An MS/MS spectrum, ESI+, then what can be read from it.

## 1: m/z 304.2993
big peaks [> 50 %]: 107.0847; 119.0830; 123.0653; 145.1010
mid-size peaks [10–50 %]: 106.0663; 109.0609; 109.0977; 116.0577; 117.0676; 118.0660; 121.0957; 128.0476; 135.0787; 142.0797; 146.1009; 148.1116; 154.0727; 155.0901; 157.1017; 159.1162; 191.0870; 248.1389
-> Ion formula probably C21H38N+. The call may need more than this one scan. Much of the strong signal is not assigned to this ion. Retention time: 34.7 min.

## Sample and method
Listed for the study as a whole: rat, mouse
MS platform: 6530 QTOF/MS
Preparation in this study: Plasma samples from orally dosed animals analysed by LC-MS/MS on an Agilent 6530 QTOF.
Material: plasma
Time: 4 h
Dataset: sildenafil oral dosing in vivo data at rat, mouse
